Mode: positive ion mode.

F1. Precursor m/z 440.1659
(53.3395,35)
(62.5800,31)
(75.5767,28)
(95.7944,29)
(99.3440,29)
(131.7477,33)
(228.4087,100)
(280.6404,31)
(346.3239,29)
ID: Tentative composition C19H26N3O9+. A better scan would help confirm this. Some main peaks are unassigned, so the spectrum may be mixed. RT 7.5 min. Energy setting: 50.

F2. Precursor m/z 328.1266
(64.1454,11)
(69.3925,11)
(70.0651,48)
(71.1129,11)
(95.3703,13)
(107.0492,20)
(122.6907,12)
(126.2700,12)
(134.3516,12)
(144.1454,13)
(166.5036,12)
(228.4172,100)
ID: Ion formula C12H23KN3O5+; adduct and structure open. This ion alone may not settle the call. Some main peaks are unassigned, so the spectrum may be mixed. RT 7.5 min. Energy setting: 50.

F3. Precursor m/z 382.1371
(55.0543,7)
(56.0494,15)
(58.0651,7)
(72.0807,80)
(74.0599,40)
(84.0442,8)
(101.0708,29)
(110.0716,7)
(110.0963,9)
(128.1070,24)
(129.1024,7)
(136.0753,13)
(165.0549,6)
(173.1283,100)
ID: Tentatively Pro-Val-Glu, CC(C)C(NC(=O)C1CCCN1)C(=O)NC(CCC(=O)O)C(=O)O or a related isomer (C15H25N3O6, [M+K]+). This ion alone may not settle the call. The spectrum may be mixed. RT 7.5 min. Energy setting: 50.
Annotated peaks: 173.1283: C8H17N2O2+; 165.0549: C9H9O3+; 136.0753: C8H10NO+; 129.1024: C6H13N2O+; 128.1070: C7H14NO+; 110.0963: C7H12N+; 110.0716: C5H8N3+; 101.0708: C4H9N2O+; 84.0442: C4H6NO+; 74.0599: C3H8NO+; 72.0807: C4H10N+; 58.0651: C3H8N+; 56.0494: C3H6N+; 55.0543: C4H7+

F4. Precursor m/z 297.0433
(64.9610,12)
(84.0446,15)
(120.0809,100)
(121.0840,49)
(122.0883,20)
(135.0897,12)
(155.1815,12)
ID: By mass alone: 84.0446 C4H6NO+. Possible markers: 84.0446 (glutamate or glutamine fragment). Formula: undetermined. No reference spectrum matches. RT 7.5 min. Energy setting: 50.

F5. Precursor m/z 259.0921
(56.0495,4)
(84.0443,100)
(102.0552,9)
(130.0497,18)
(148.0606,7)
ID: Tentatively Glu-glu, NC(CCC(=O)O)C(=O)NC(CCC(=O)O)C(=O)O or a related isomer (C10H16N2O7, [M+H-H2O]+). Class: Carboxylic acids and derivatives. RT 7.5 min. Energy setting: 50.
Annotated peaks: 148.0606: C5H10NO4+ loss of C5H5NO2; 130.0497: C5H8NO3+ loss of C5H7NO3; 102.0552: C4H8NO2+ loss of C6H7NO4; 84.0443: C4H6NO+ loss of C6H9NO5
Candidates, with the chance of each: 33% Glu-glu, NC(CCC(=O)O)C(=O)NC(CCC(=O)O)C(=O)O as [M+H-H2O]+; 17% PyroGlu-Glu, O=C(O)CCC(NC(=O)C1CCC(=O)N1)C(=O)O as [M+H]+; 8% .gamma.-Glutamyl-L-glutamic Acid, NC(CCC(=O)NC(CCC(=O)O)C(=O)O)C(=O)O as [M+H-H2O]+; 42% not listed

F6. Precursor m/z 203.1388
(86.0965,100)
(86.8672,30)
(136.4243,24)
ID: Likely formula C9H18N2O3 ([M+H]+, ion C9H19N2O3+). Class: Carboxylic acids and derivatives. A better scan would help confirm this. RT 7.5 min. Energy setting: 50.
Annotated peaks: 86.0965: C5H12N+ loss of C4H7NO3
Candidates for C9H18N2O3 [M+H]+, with the chance of each: 22% Ala-Ile, CCC(C)C(NC(=O)C(C)N)C(=O)O; 4% Ala-Leu, CC(C)CC(NC(=O)C(C)N)C(=O)O; 74% not listed

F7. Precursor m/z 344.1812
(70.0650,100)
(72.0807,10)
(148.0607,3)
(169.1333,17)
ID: Likely Pro-Val-Glu, CC(C)C(NC(=O)C1CCCN1)C(=O)NC(CCC(=O)O)C(=O)O or a close isomer (C15H25N3O6, [M+H]+). RT 7.5 min. Energy setting: 50.
Annotated peaks: 169.1333: C9H17N2O+ loss of C6H9NO5; 72.0807: C4H10N+; 70.0650: C4H8N+
Candidates for C15H25N3O6 [M+H]+, with the chance of each: 73% Pro-Val-Glu, CC(C)C(NC(=O)C1CCCN1)C(=O)NC(CCC(=O)O)C(=O)O; 27% not listed

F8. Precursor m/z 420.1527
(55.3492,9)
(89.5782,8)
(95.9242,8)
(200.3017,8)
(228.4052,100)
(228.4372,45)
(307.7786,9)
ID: Ion formula C18H27KN3O6+; adduct and structure open. This ion alone may not settle the call. Some main peaks are unassigned, so the spectrum may be mixed. RT 7.5 min. Energy setting: 50.

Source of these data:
Source: Escherichia coli
Mass spectrometer: Thermo Orbitrap Exploris 240
Material: culture supernatant
Dose: 4x MIC
Strain: clinical isolate
Time: 0 h
Project: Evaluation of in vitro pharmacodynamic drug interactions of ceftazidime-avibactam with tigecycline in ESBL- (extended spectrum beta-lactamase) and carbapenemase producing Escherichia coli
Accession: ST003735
